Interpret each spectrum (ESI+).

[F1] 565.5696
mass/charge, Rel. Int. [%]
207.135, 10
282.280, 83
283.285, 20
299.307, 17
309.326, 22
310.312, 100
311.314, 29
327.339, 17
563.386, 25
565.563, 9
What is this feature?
Likely N-[2-(hexadecanoylamino)ethyl]octadecanamide, CCCCCCCCCCCCCCCCCC(=O)NCCNC(=O)CCCCCCCCCCCCCCC or a close isomer (C36H72N2O2, [M+H]+). (p = 0.72). Retention 9.1 min.
Chance of each structure for C36H72N2O2 [M+H]+: N-[2-(hexadecanoylamino)ethyl]octadecanamide, CCCCCCCCCCCCCCCCCC(=O)NCCNC(=O)CCCCCCCCCCCCCCC, p=72%; none of these, p=28%

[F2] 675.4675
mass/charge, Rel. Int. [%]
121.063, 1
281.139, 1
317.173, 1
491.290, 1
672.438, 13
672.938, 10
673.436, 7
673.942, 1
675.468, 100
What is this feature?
Ion formula probably C34H68NaO11+. Retention 8.9 min.

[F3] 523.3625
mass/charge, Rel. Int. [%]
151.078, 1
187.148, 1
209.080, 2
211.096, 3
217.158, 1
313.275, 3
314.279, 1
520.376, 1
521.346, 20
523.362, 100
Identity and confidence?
Ion formula probably C28H52NaO7+. Retention 9.2 min.

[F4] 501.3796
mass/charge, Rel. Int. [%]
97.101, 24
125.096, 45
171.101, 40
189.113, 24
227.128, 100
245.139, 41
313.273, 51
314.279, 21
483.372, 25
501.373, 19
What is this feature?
Ion formula probably C28H53O7+. Retention 9.2 min.

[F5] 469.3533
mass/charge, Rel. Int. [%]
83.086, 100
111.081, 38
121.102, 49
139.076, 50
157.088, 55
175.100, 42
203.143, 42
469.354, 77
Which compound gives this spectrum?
Ion formula probably C27H49O6+. A better scan would help confirm this. (p = 0.85). Retention 9.0 min.

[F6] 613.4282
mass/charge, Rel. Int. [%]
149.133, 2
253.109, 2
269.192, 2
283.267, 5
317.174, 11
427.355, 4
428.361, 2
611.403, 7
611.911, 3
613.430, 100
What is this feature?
Small ions: 149.133 C11H17+. Retention 9.1 min.

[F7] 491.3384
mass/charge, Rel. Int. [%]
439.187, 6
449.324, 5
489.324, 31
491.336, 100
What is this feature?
Ion formula probably C27H48NaO6+. A better scan would help confirm this. Retention 8.6 min.

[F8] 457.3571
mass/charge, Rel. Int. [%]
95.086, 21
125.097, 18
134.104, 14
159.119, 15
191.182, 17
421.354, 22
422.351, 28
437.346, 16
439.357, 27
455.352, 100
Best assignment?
Small ions: 125.097 C8H13O+, 95.086 C7H11+. Retention 8.6 min.

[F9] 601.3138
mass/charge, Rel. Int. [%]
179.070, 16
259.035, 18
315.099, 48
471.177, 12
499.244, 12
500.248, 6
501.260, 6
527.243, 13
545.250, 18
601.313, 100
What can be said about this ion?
C28H51NaO10P+; most likely C28H51O10P as [M+Na]+. No structure assigned. A better scan would help confirm this. (p = 0.76). Retention 8.8 min.

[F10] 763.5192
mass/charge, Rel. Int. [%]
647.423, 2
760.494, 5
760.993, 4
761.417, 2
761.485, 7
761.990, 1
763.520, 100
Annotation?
Ion formula C38H76NaO13+; adduct and structure open. This ion alone may not settle the call. Retention 8.8 min.

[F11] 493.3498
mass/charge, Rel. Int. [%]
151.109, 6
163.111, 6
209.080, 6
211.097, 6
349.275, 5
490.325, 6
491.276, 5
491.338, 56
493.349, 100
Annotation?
Tentative formulas, best first: C27H50NaO6+ (90% of fragment height). Retention 8.4 min.

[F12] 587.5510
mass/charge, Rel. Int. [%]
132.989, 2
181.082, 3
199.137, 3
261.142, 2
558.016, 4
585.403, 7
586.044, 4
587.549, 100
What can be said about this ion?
Ion formula C36H72N2NaO2+; adduct and structure open. This ion alone may not settle the call. Retention 9.1 min.

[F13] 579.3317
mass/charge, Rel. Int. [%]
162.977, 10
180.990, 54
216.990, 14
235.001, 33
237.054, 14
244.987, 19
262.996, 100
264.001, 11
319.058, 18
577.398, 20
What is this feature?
C28H52O10P+; most likely C28H51O10P as [M+H]+. No structure assigned. A better scan would help confirm this. (p = 0.77). Retention 8.8 min.
Chance of each structure for C28H51O10P [M+H]+: CCCCOC(=O)CC(C(=O)OCCCC)P(=O)(OCCCC)C(CC(=O)OCCCC)C(=O)OCCCC (in silico), p=13%; none of these, p=87%

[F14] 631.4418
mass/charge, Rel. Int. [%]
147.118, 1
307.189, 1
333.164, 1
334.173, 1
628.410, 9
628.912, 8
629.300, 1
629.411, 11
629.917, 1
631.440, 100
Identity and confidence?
Ion formula probably C32H64NaO10+. Retention 8.9 min.

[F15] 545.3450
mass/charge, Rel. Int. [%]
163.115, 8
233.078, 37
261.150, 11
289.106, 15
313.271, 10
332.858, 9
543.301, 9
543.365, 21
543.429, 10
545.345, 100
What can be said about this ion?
Ion formula probably C30H50NaO7+. Retention 9.2 min.

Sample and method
Organism or sample type: Homo sapiens
MS platform: maXis
Study design: Human fecal samples analysed by untargeted LC-MS metabolomics.
Preparation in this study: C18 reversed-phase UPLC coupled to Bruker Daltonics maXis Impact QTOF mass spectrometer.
Material: feces
Method: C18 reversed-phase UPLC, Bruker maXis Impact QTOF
Project: ONR - Human- QTOF
Tags: human, fecal
MassIVE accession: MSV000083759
